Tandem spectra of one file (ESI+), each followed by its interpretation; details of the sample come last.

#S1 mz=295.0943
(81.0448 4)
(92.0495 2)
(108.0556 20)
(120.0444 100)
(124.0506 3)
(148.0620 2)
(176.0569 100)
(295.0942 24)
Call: Ion formula C14H11N6O2+; adduct and structure open. tR 151 s.
Peak assignments: m/z 108.0556 C5H6N3+ | m/z 120.0444 C7H6NO+ | m/z 176.0569 C7H6N5O+ | m/z 295.0942 C14H11N6O2+ precursor
Ranked candidates for C14H12N6O3 [M+H-H2O]+: Pteroic acid, Nc1nc(O)c2nc(CNc3ccc(C(=O)O)cc3)cnc2n1 (0.30) | none of these (0.70)

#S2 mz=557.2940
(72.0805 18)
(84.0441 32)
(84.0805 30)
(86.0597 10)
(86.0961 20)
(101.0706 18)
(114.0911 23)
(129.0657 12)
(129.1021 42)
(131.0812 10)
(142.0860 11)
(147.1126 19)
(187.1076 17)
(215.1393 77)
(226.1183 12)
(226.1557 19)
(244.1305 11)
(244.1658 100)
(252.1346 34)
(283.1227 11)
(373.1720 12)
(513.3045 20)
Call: Best ion formula, uncertain: C24H41N6O9+. tR 145 s.
Peak assignments: m/z 72.0805 C4H10N+ | m/z 84.0441 C4H6NO+ | m/z 84.0805 C5H10N+ | m/z 86.0597 C4H8NO+ | m/z 86.0961 C5H12N+ | m/z 101.0706 C4H9N2O+ | m/z 114.0911 C6H12NO+ | m/z 129.0657 C5H9N2O2+ | m/z 129.1021 C6H13N2O+ | m/z 131.0812 C5H11N2O2+ | m/z 142.0860 C7H12NO2+ | m/z 147.1126 C6H15N2O2+ | m/z 187.1076 C8H15N2O3+ | m/z 215.1393 C10H19N2O3+ | m/z 226.1183 C10H16N3O3+ | m/z 226.1557 C11H20N3O2+ | m/z 244.1658 C11H22N3O3+ | m/z 252.1346 C12H18N3O3+ | m/z 283.1227 C20H15N2+ | m/z 373.1720 C15H25N4O7+ | m/z 513.3045 C23H41N6O7+

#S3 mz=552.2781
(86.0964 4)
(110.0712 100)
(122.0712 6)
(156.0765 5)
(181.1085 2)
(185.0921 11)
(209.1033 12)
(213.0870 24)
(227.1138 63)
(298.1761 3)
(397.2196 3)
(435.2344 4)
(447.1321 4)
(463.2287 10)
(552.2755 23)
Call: Best ion formula, uncertain: C24H38N7O8+. tR 150 s.
Peak assignments: m/z 110.0712 C5H8N3+ | m/z 122.0712 C6H8N3+ | m/z 156.0765 C6H10N3O2+ | m/z 185.0921 C8H13N2O3+ | m/z 209.1033 C9H13N4O2+ | m/z 213.0870 C9H13N2O4+ | m/z 227.1138 C9H15N4O3+ | m/z 435.2344 C20H31N6O5+ | m/z 463.2287 C21H31N6O6+ | m/z 552.2755 C24H38N7O8+ precursor

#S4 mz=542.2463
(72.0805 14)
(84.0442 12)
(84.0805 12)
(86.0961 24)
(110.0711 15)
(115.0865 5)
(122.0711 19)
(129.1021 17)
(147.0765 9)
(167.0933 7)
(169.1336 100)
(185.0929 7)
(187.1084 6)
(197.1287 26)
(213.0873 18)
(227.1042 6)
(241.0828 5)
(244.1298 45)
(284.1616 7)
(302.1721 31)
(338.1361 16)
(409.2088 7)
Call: Ion C23H36N5O10+, likely [M+H]+ of C23H35N5O10; structure open. tR 146 s.
Peak assignments: m/z 72.0805 C4H10N+ | m/z 84.0442 C4H6NO+ | m/z 84.0805 C5H10N+ | m/z 86.0961 C5H12N+ | m/z 110.0711 C5H8N3+ | m/z 115.0865 C5H11N2O+ | m/z 122.0711 C6H8N3+ | m/z 129.1021 C6H13N2O+ | m/z 147.0765 C5H11N2O3+ | m/z 167.0933 C7H11N4O+ | m/z 169.1336 C9H17N2O+ | m/z 185.0929 C8H13N2O3+ | m/z 187.1084 C8H15N2O3+ | m/z 197.1287 C10H17N2O2+ | m/z 213.0873 C9H13N2O4+ | m/z 241.0828 C10H13N2O5+ | m/z 244.1298 C10H18N3O4+ | m/z 284.1616 C13H22N3O4+ | m/z 302.1721 C13H24N3O5+
Ranked candidates for C23H35N5O10 [M+H]+: CC(C)C(NC(=O)C1CCCN1C(=O)C(CCC(=O)O)NC(=O)C1CCC(=O)N1)C(=O)NC(CO)C(=O)O (in silico) (0.10) | none of these (0.90)

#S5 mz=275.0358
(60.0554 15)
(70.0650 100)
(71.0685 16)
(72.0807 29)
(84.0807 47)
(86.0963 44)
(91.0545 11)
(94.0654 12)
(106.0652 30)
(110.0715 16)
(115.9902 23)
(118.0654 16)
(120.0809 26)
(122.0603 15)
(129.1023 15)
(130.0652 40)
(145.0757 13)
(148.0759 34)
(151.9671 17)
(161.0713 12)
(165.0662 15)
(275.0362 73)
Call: Best ion formula, uncertain: C11H13Cl2N2O2+. This ion alone may not settle the call. tR 148 s.
Peak assignments: m/z 70.0650 C4H8N+ | m/z 72.0807 C4H10N+ | m/z 84.0807 C5H10N+ | m/z 86.0963 C5H12N+ | m/z 91.0545 C7H7+ | m/z 94.0654 C6H8N+ | m/z 106.0652 C7H8N+ | m/z 115.9902 C4H3ClNO+ | m/z 118.0654 C8H8N+ | m/z 120.0809 C8H10N+ | m/z 122.0603 C7H8NO+ | m/z 130.0652 C9H8N+ | m/z 145.0757 C9H9N2+ | m/z 148.0759 C9H10NO+ | m/z 151.9671 C4H4Cl2NO+ | m/z 161.0713 C9H9N2O+ | m/z 165.0662 C8H9N2O2+ | m/z 275.0362 C11H13Cl2N2O2+ precursor

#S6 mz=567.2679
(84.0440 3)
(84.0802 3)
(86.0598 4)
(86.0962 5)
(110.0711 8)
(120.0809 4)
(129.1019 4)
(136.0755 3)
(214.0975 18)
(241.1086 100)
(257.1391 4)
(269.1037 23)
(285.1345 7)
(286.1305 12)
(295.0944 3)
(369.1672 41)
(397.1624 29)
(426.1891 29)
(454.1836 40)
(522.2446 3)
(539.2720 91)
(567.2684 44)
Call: Precursor loses CO to 539.2720. Fragments with one fitting formula: 110.0711 C5H8N3+, 86.0962 C5H12N+. Formula: undetermined. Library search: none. tR 149 s.

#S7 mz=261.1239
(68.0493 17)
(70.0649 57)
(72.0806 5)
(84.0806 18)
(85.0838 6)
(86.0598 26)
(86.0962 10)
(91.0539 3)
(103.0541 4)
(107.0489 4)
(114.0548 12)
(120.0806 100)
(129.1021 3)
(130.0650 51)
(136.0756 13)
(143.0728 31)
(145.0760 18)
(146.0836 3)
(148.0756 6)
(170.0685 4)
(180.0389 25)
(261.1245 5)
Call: Ion formula C14H17N2O3+; adduct and structure open. Class: Carboxylic acids and derivatives. A better scan would help confirm this. tR 146 s.
Peak assignments: m/z 68.0493 C4H6N+ | m/z 70.0649 C4H8N+ | m/z 72.0806 C4H10N+ | m/z 84.0806 C5H10N+ | m/z 86.0598 C4H8NO+ | m/z 86.0962 C5H12N+ | m/z 107.0489 C7H7O+ | m/z 114.0548 C5H8NO2+ | m/z 120.0806 C8H10N+ | m/z 130.0650 C9H8N+ | m/z 136.0756 C8H10NO+ | m/z 143.0728 C10H9N+• | m/z 145.0760 C9H9N2+ | m/z 148.0756 C9H10NO+ | m/z 261.1245 C14H17N2O3+ precursor

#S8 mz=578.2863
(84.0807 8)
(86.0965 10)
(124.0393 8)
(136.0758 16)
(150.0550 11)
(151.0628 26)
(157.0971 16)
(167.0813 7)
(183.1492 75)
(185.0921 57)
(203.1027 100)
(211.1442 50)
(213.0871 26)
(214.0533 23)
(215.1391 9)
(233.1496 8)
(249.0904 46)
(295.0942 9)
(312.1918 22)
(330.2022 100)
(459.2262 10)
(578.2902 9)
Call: Fragments with one fitting formula: 157.0971 C7H13N2O2+, 136.0758 C8H10NO+, 124.0393 C6H6NO2+, 86.0965 C5H12N+, 84.0807 C5H10N+. Often a marker: 136.0758 (tyrosine immonium); isomers are possible. Ranked ion formulas (unconfirmed): C32H40N3O7+ (score 0.08, explains 100%). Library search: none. tR 149 s.

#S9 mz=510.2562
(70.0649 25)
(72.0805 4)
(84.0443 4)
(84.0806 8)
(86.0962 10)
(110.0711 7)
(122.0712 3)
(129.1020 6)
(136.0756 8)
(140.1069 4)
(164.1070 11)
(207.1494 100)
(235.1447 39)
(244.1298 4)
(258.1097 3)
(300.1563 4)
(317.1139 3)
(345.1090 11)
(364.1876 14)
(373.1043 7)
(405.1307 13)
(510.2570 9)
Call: Fragments with one fitting formula: 164.1070 C10H14NO+, 136.0756 C8H10NO+, 110.0711 C5H8N3+, 86.0962 C5H12N+, 84.0806 C5H10N+, 70.0649 C4H8N+. Often a marker: 70.0649 (proline immonium); isomers are possible. Formula: undetermined. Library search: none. tR 150 s.

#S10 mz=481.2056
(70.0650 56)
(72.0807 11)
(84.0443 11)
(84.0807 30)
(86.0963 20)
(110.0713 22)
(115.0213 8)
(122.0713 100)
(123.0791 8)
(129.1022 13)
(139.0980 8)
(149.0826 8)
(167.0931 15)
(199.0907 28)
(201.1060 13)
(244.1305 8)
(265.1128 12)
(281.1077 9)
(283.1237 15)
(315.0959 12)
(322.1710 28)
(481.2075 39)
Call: Fragments with one fitting formula: 139.0980 C6H11N4+, 129.1022 C6H13N2O+, 122.0713 C6H8N3+, 110.0713 C5H8N3+, 86.0963 C5H12N+, 84.0807 C5H10N+, 84.0443 C4H6NO+, 72.0807 C4H10N+, 70.0650 C4H8N+. Often a marker: 110.0713 (histidine immonium), 86.0963 (leucine or isoleucine immonium), 84.0807 (lysine or pipecolate immonium); isomers are possible. Formula: undetermined. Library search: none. tR 146 s.

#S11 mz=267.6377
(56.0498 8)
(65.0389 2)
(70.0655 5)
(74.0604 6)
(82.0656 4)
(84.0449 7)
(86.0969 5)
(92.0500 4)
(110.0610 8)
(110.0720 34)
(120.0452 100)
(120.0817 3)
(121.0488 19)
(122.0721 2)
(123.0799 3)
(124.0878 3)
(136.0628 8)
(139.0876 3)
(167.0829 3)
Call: Fragments with one fitting formula: 56.0498 C3H6N+. Formula: undetermined. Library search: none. tR 150 s.

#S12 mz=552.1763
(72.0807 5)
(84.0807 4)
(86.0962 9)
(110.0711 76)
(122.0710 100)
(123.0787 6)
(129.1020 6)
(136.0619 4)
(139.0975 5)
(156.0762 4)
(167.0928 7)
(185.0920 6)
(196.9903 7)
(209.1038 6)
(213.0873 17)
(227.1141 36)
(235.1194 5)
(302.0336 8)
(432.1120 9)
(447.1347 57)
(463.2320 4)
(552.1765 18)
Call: Fragments with one fitting formula: 167.0928 C7H11N4O+, 122.0710 C6H8N3+, 110.0711 C5H8N3+, 86.0962 C5H12N+. Often a marker: 110.0711 (histidine immonium); isomers are possible. Formula: undetermined. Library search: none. tR 151 s.

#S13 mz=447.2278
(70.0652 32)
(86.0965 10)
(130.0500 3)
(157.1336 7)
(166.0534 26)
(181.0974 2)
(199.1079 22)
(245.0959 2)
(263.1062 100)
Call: Reads as magnesium adduct ion (MgC15H36N4O8Na+). tR 147 s.

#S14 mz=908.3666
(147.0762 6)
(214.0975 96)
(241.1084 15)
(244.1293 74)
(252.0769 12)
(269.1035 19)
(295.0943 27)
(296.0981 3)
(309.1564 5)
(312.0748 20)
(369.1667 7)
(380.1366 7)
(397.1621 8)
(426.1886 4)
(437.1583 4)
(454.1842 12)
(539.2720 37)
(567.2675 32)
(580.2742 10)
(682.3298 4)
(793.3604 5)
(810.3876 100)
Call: Precursor loses H3PO4 to 810.3876. Fragments with one fitting formula: 147.0762 C5H11N2O3+. Formula: undetermined. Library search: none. tR 149 s.

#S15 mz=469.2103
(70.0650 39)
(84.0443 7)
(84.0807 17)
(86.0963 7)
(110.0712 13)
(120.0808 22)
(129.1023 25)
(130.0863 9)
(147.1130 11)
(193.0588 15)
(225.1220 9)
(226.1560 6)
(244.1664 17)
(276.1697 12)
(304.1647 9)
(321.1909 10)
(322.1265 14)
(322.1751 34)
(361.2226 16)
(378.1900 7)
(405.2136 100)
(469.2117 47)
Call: Ion C19H34N4NaO6S+, likely [M+Na]+ of C19H34N4O6S; structure open. This ion alone may not settle the call. tR 146 s.
Peak assignments: m/z 70.0650 C4H8N+ | m/z 84.0443 C4H6NO+ | m/z 84.0807 C5H10N+ | m/z 86.0963 C5H12N+ | m/z 110.0712 C5H8N3+ | m/z 120.0808 C8H10N+ | m/z 129.1023 C6H13N2O+ | m/z 130.0863 C6H12NO2+ | m/z 147.1130 C6H15N2O2+ | m/z 193.0588 C7H10N2NaO3+ | m/z 225.1220 C9H18N2NaO3+ | m/z 322.1265 C14H21NNaO6+ | m/z 378.1900 C18H29NNaO6+ | m/z 469.2117 C19H34N4NaO6S+ precursor

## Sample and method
Organism: Escherichia coli
Instrument: Orbitrap ID-X
Preparation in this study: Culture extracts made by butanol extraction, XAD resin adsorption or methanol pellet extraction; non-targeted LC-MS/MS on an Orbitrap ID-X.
Extract: XAD resin
Method: Orbitrap ID-X LC-MS/MS
Data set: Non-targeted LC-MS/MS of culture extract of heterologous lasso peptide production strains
